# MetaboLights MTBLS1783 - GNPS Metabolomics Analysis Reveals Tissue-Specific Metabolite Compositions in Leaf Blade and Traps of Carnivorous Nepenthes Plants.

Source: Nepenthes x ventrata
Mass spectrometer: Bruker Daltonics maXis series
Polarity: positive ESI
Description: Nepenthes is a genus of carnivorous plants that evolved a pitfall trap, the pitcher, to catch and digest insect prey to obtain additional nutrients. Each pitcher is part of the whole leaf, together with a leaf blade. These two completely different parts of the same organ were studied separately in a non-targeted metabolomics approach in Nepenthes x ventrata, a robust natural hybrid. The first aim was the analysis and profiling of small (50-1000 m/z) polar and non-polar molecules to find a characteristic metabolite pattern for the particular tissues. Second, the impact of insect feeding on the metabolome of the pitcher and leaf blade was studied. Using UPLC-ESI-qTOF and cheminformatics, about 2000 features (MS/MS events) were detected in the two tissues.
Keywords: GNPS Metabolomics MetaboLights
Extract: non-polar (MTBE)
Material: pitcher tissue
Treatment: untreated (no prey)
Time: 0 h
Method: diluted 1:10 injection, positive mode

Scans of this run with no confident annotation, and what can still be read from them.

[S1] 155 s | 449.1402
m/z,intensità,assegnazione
449.1426,100,precursor
287.0907,13,C16H15O5+
287.0551,12,
407.0934,7,C17H20NaO10+ loss of C3H6
185.0418,4,C6H10NaO5+
227.0366,3,
179.9839,3,
288.0586,3,
288.1006,3,C16H16O5+•
245.0402,2,C11H10NaO5+
145.0478,2,C4H10NaO4+
127.0755,2,C7H11O2+
290.9012,2,
213.0580,2,
Result: C20H26NaO10+; most likely C20H26O10 as [M+Na]+. No structure assigned. A better scan would help confirm this.

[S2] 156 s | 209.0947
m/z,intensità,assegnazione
72.0446,100,C3H6NO+
193.0493,34,
120.0473,32,C4H10NOS+ loss of C3H7NO2
59.0487,23,C3H7O+
192.0657,18,
96.9960,16,CH5O3S+
45.0335,16,C2H5O+
52.0302,14,
121.0640,10,
137.0230,10,
164.0751,10,
107.0118,8,
79.9835,8,
103.0525,8,
Result: Ion formula probably C7H17N2O3S+.

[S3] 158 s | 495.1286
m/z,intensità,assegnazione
139.0391,100,C7H7O3+
177.0549,65,C10H9O3+
205.0502,21,C11H9O4+
123.0436,15,C7H7O2+
163.0384,13,C9H7O3+
140.0430,12,
241.0452,9,
316.8993,9,
107.0513,9,
303.8951,9,
151.0711,8,
477.1180,8,C26H21O9+ loss of H2O
279.0702,7,C10H15O9+
105.0740,7,
Result: Ion formula probably C26H23O10+.

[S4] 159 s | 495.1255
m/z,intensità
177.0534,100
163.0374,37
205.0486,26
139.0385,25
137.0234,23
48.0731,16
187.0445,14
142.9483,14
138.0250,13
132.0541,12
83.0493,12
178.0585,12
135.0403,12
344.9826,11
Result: No confident formula. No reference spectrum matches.

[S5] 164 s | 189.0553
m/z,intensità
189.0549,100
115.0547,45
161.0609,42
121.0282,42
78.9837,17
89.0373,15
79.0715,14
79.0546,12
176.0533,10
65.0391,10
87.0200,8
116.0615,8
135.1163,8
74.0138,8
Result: Ion formula probably C11H9O3+. Possibly formed in the source.

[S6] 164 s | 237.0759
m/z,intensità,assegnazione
177.0537,100,C10H9O3+ loss of C2H4O2
163.0388,32,C9H7O3+ loss of C3H6O2
178.0592,19,
205.0516,15,
81.0337,14,C5H5O+
137.0246,14,
105.0452,10,
51.8996,9,
77.0374,8,C6H5+
191.0640,7,
237.0737,7,precursor
65.0391,7,C5H5+
93.0345,7,
107.0091,7,
Result: Ion formula probably C12H13O5+. A better scan would help confirm this.

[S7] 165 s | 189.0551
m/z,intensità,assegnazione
121.0284,100,C7H5O2+ loss of C4H4O
161.0604,85,C10H9O2+ loss of CO
189.0538,58,precursor
78.9846,27,
89.0390,26,C7H5+
115.0543,20,C9H7+ loss of C2H2O3
50.9648,15,
105.0691,14,C8H9+ loss of C3O3
162.0641,14,
65.0399,12,
75.0226,12,
114.0438,10,
155.0703,10,
111.0423,9,
Result: C11H9O3+; most likely C11H8O3 as [M+H]+. No structure assigned. A better scan would help confirm this.
Chance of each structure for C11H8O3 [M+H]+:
Plumbagin, CC1=CC(=O)c2c(O)cccc2C1=O, p=19%
other, p=81%

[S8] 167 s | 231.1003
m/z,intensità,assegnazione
189.0547,100,C11H9O3+ loss of C3H6
121.0283,46,C7H5O2+
115.0547,44,C9H7+
161.0612,26,
190.0589,17,
105.0686,14,C8H9+
111.0440,8,C6H7O2+
116.0587,8,
132.9607,8,
65.0378,7,C5H5+
55.0192,7,
147.0467,6,
61.0402,5,
215.0388,5,
Result: C14H15O3+; most likely C14H14O3 as [M+H]+. No structure assigned. Likely class: Naphthalenes.
Chance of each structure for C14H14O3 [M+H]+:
2-methyl-5-propan-2-yloxynaphthalene-1,4-dione, CC1=CC(=O)c2c(OC(C)C)cccc2C1=O, p=35%
other, p=65%

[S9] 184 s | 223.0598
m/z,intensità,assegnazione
177.0544,100,C10H9O3+ loss of CH2O2
163.0367,61,
137.0246,28,
89.0379,12,C7H5+
107.0483,12,C7H7O+
113.0594,10,
178.0599,10,
111.0787,10,
107.0125,10,
75.0089,9,
89.0590,8,
95.0523,8,
78.9849,7,
119.0492,7,C8H7O+
Result: C11H11O5+; most likely C11H10O5 as [M+H]+. No structure assigned. A better scan would help confirm this.

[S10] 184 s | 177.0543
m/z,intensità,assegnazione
137.0228,100,C7H5O3+ loss of C3H4
177.0553,53,precursor
138.0248,12,
99.0409,12,
109.0276,12,C6H5O2+ loss of C4H4O
131.0859,11,
53.0371,11,
51.0231,10,C4H3+
95.0475,8,
89.0580,8,
81.0332,8,C5H5O+ loss of C5H4O2
77.0386,7,C6H5+
119.0890,7,
105.0689,7,C8H9+ loss of C2O3
Result: C10H9O3+; most likely C10H8O3 as [M+H]+. No structure assigned.
Chance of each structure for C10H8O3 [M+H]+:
spiro[1,3-benzodioxole-2,2'-3H-furan], C1=COC2(C1)Oc1ccccc1O2, p=8%
8-Hydroxy-2-methyl-4H-1-benzopyran-4-one, Cc1cc(=O)c2cccc(O)c2o1, p=4%
other, p=88%

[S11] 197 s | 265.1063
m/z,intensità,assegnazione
177.0541,100,C10H9O3+ loss of C4H8O2
205.0501,25,C11H9O4+ loss of C3H8O
178.0581,16,
121.0653,14,C8H9O+
103.0545,11,C8H7+
77.0386,11,C6H5+
135.0450,10,C8H7O2+
107.0496,7,C7H7O+
131.0503,5,
137.0225,4,C7H5O3+
Result: C14H17O5+; most likely C14H16O5 as [M+H]+. No structure assigned.

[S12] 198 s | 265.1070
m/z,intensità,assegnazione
177.0542,100,C10H9O3+ loss of C4H8O2
205.0502,24,C11H9O4+ loss of C3H8O
178.0588,13,
121.0643,12,C8H9O+
135.0441,9,C8H7O2+
91.0544,6,C7H7+
77.0395,5,C6H5+
151.0397,5,C8H7O3+
103.0530,5,C8H7+
Result: C14H17O5+; most likely C14H16O5 as [M+H]+. No structure assigned.

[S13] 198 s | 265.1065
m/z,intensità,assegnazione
177.0543,100,C10H9O3+ loss of C4H8O2
205.0506,22,C11H9O4+ loss of C3H8O
121.0651,22,C8H9O+
77.0376,15,C6H5+
178.0595,14,
103.0545,13,C8H7+
135.0436,12,C8H7O2+
107.0488,10,C7H7O+
91.0546,8,C7H7+
206.0538,8,
137.0237,8,C7H5O3+
163.0416,7,
131.0491,7,C9H7O+
81.0327,6,C5H5O+
Result: C14H17O5+; most likely C14H16O5 as [M+H]+. No structure assigned.

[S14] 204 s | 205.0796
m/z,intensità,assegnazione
164.0400,100,C8H8N2S+•
163.0337,39,
205.0803,20,precursor
106.0641,20,C7H8N+ loss of C4H5NS
45.0334,12,
118.0328,9,
131.0595,9,C8H7N2+ loss of C3H6S
127.0754,8,
132.0674,8,
44.9639,8,
78.9663,8,
137.0258,8,
166.0358,7,
163.0584,7,C10H11S+ loss of CH2N2
Result: Ion formula probably C11H13N2S+. A better scan would help confirm this.

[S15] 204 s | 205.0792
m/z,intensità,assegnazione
164.0408,100,C8H8N2S+•
163.0348,36,
131.0599,24,C8H7N2+ loss of C3H6S
106.0653,16,C7H8N+ loss of C4H5NS
165.0431,16,
166.0336,14,
107.0672,8,
45.0331,8,
78.0488,8,
79.0550,7,C6H7+
104.0497,7,C7H6N+
137.0321,7,
187.8724,6,
105.0431,6,
Result: C11H13N2S+; most likely C11H12N2S as [M+H]+. No structure assigned. A better scan would help confirm this.
Chance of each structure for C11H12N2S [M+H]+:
1-methyl-2-prop-2-enylsulfanylbenzimidazole, C=CCSc1nc2ccccc2n1C, p=19%
other, p=81%

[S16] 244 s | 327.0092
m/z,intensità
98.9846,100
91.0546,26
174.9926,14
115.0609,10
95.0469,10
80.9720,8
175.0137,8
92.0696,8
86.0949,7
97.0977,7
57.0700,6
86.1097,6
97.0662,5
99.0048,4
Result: Ion formula probably C9H19Cl3O4P+. A better scan would help confirm this.

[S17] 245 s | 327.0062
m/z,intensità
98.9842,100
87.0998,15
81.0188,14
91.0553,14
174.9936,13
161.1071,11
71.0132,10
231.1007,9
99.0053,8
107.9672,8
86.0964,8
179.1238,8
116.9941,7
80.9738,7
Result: Ion formula probably C9H19Cl3O4P+.

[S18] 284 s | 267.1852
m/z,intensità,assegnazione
183.0918,100,C12H11N2+ loss of C6H12
267.1853,55,precursor
167.0720,38,C12H9N+•
184.0949,35,
166.0639,31,C12H8N+
182.0840,24,C12H10N2+•
139.0536,24,C11H7+
85.1017,19,C6H13+
211.1259,17,
58.0748,16,
185.1064,10,C12H13N2+ loss of C6H10
143.0711,9,
100.0745,9,
164.0388,9,
Result: C18H23N2+; most likely C18H22N2 as [M+H]+. No structure assigned.

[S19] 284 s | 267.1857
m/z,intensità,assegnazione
183.0907,100,C12H11N2+ loss of C6H12
267.1854,69,precursor
166.0641,51,C12H8N+
167.0709,36,
139.0559,21,
182.0848,11,C12H10N2+•
184.0923,11,
140.0489,11,C10H6N+
109.1012,9,C8H13+
101.0972,9,
211.1169,9,
212.1335,9,
116.9986,7,
197.1036,7,
Result: C18H23N2+; most likely C18H22N2 as [M+H]+. No structure assigned. A better scan would help confirm this.
Chance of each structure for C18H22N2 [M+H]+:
CC(C)CC(C)N=C1C=CC(=Nc2ccccc2)C=C1, p=10%
N,N-di(propan-2-yl)-9H-carbazol-1-amine, CC(C)N(c1cccc2c1[nH]c1ccccc12)C(C)C, p=5%
other, p=85%

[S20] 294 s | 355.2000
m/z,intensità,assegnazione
86.0965,100,C5H12N+
91.0539,43,C7H7+
355.1982,18,precursor
105.0686,9,C8H9+
228.9140,9,
263.1318,9,
58.0645,9,C3H8N+
111.0791,8,
220.9324,8,
165.0913,8,C10H13O2+
123.1157,6,C9H15+
258.0656,4,
Result: Ion formula probably C21H27N2O3+. A better scan would help confirm this.

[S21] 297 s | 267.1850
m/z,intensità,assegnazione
183.0916,100,C12H11N2+ loss of C6H12
267.1843,58,precursor
182.0836,44,C12H10N2+•
167.0710,40,
166.0664,31,
211.1204,28,
139.0521,26,
169.0859,17,
181.0768,15,C12H9N2+ loss of C6H14
168.0795,13,C12H10N+ loss of C6H13N
209.1046,8,
57.0350,8,
104.9981,8,
108.0669,7,
Result: C18H23N2+; most likely C18H22N2 as [M+H]+. No structure assigned. A better scan would help confirm this.

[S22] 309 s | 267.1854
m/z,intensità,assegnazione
267.1856,100,precursor
183.0922,97,C12H11N2+ loss of C6H12
167.0719,91,C12H9N+•
166.0644,70,C12H8N+
182.0831,63,C12H10N2+•
184.0973,36,
165.0575,24,C12H7N+•
211.1218,20,C14H15N2+ loss of C4H8
168.0782,20,
155.0709,18,
140.0485,18,C10H6N+
181.0755,14,C12H9N2+ loss of C6H14
156.0790,14,
210.1145,13,C14H14N2+•
Result: C18H23N2+; most likely C18H22N2 as [M+H]+. No structure assigned.

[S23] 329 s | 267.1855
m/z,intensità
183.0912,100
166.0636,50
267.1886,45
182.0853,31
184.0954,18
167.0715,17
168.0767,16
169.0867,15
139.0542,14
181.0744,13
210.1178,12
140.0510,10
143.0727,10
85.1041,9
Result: Composition C18H23N2+; not identified further. A better scan would help confirm this.

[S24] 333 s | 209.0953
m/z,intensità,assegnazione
72.0440,100,C3H6NO+
120.0480,28,C4H10NOS+ loss of C3H7NO2
138.0574,22,C4H12NO2S+ loss of C3H5NO
78.9845,19,CH3O2S+
79.9829,12,
147.0616,12,
174.0759,12,
173.0711,10,
60.0815,9,C3H10N+
148.0840,9,
192.0647,9,
108.0862,9,
146.0630,8,C6H12NOS+ loss of CH5NO2
96.0777,8,
Result: C7H17N2O3S+; most likely C7H16N2O3S as [M+H]+. No structure assigned.

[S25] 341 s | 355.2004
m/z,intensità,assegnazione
86.0965,100,C5H12N+
91.0547,23,C7H7+
84.0840,12,
218.1677,12,C15H22O+•
131.0734,11,C9H9N+•
91.0782,10,
113.0211,8,
160.0761,8,C10H10NO+
144.9289,8,
263.1388,8,C14H19N2O3+ loss of C7H8
59.0605,8,C2H7N2+
129.0523,7,
209.1128,6,
206.0568,6,
Result: Ion formula probably C21H27N2O3+. A better scan would help confirm this.

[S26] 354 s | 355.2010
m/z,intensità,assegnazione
86.0958,100,C5H12N+
91.0546,58,C7H7+
355.2000,31,precursor
70.9896,18,
263.1382,15,C14H19N2O3+ loss of C7H8
59.0606,14,C2H7N2+
222.9092,11,
101.0586,11,C5H9O2+
212.8641,10,
129.0560,10,
160.0743,9,C10H10NO+
84.0818,9,C5H10N+
248.1430,8,C18H18N+
92.0567,8,
Result: Composition C21H27N2O3+; not identified further. A better scan would help confirm this.

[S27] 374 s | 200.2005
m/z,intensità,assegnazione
200.2003,100,precursor
57.0702,43,C4H9+
88.0759,29,C4H10NO+
102.0909,28,C5H12NO+ loss of C7H14
74.0603,25,C3H8NO+
71.0845,17,C5H11+
116.1074,16,C6H14NO+ loss of C6H12
62.9824,12,
72.0433,9,C3H6NO+
69.0728,7,
95.0870,6,
130.1202,5,
89.0783,5,
101.9449,5,
Result: [M+H]+ of C12H25NO; probably Dodecanamide, CCCCCCCCCCCC(N)=O or a near isomer. Likely class: Fatty Acyls.
Chance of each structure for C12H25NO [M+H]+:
Dodecanamide, CCCCCCCCCCCC(N)=O, p=74%
other, p=26%

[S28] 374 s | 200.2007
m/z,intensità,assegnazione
200.2012,100,precursor
57.0704,38,C4H9+
88.0758,22,C4H10NO+
102.0903,18,C5H12NO+ loss of C7H14
74.0602,15,C3H8NO+
69.0690,11,C5H9+
72.0448,9,C3H6NO+
116.1105,8,
97.0652,6,C6H9O+
55.0552,6,C4H7+
83.0873,6,
114.0894,6,
71.0466,4,
109.1025,4,
Result: [M+H]+ of C12H25NO; probably Dodecanamide, CCCCCCCCCCCC(N)=O or a near isomer. Likely class: Fatty Acyls.
Chance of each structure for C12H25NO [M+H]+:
Dodecanamide, CCCCCCCCCCCC(N)=O, p=73%
other, p=27%

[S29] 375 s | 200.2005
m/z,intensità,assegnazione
200.2014,100,precursor
57.0702,72,C4H9+
88.0749,60,C4H10NO+
102.0910,39,C5H12NO+ loss of C7H14
71.0855,22,C5H11+
74.0607,18,C3H8NO+
55.0548,11,C4H7+
88.0888,9,
69.0690,9,C5H9+
71.0498,8,C4H7O+
64.9784,7,
84.0784,5,
72.0428,5,
85.0648,5,C5H9O+
Result: [M+H]+ of C12H25NO; probably Dodecanamide, CCCCCCCCCCCC(N)=O or a near isomer. Likely class: Fatty Acyls.
Chance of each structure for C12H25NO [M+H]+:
Dodecanamide, CCCCCCCCCCCC(N)=O, p=73%
other, p=27%
